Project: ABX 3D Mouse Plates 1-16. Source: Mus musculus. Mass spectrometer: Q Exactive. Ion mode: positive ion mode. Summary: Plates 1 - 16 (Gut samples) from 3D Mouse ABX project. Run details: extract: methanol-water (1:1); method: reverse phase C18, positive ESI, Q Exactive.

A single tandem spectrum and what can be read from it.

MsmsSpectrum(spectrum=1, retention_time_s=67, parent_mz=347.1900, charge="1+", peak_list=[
    (347.193, 9, "C14H27N4O6+ precursor"),
    (234.146, 5, "C9H20N3O4+"),
    (229.119, 14, "C10H17N2O4+"),
    (201.124, 12, "C9H17N2O3+"),
    (201.088, 5, "C8H13N2O4+"),
    (200.184, 5),
    (199.181, 22, "C11H23N2O+"),
    (173.129, 9, "C8H17N2O2+"),
    (173.093, 13, "C7H13N2O3+"),
    (169.134, 20, "C9H17N2O+"),
    (147.113, 31, "C6H15N2O2+"),
    (136.076, 6, "C8H10NO+"),
    (130.087, 30, "C6H12NO2+"),
    (129.102, 34),
    (120.081, 23, "C8H10N+"),
    (110.072, 8, "C5H8N3+"),
    (102.055, 15, "C4H8NO2+"),
    (86.097, 100, "C5H12N+"),
    (84.081, 31, "C5H10N+"),
    (84.045, 15, "C4H6NO+"),
    (72.081, 32, "C4H10N+"),
    (70.066, 46, "C4H8N+")
])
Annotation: Best ion formula, uncertain: C14H27N4O6+.
